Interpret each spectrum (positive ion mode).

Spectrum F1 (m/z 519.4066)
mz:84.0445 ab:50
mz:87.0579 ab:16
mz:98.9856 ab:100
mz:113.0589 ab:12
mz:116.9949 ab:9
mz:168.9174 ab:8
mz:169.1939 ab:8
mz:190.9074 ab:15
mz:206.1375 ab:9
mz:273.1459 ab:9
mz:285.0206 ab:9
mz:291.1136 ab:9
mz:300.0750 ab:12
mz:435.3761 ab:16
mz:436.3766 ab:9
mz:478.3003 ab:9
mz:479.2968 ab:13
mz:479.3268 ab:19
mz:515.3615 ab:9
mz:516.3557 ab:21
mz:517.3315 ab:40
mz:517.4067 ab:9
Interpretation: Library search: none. Formula: undetermined. Low-mass fragments fit 169.1939 C12H25+, 84.0445 C4H6NO+. RT 563 s.

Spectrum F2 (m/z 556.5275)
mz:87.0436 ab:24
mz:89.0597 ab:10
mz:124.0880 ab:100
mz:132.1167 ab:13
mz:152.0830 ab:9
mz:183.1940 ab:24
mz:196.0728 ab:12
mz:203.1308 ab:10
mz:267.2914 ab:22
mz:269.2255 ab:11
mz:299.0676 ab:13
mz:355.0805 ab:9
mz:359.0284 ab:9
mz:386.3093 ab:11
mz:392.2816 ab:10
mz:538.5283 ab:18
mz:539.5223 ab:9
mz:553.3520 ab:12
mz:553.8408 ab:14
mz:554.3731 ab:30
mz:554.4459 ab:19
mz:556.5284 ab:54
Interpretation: Composition C34H70NO4+; not identified further. This scan alone may not settle the call. RT 567 s.

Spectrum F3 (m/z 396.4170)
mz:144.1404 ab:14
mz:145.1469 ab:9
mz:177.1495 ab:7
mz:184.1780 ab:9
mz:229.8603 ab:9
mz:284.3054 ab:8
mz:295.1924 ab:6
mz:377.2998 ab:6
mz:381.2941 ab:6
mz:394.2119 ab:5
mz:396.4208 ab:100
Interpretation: Tentative composition C26H54NO+. This scan alone may not settle the call. RT 566 s.

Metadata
Source: Homo sapiens
Instrument: maXis impact HD
Extract: 90% ethanol-water
Method: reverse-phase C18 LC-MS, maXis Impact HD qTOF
Material: stool (fecal swab)
Project: American Gut Phase 1 - Metabolomics
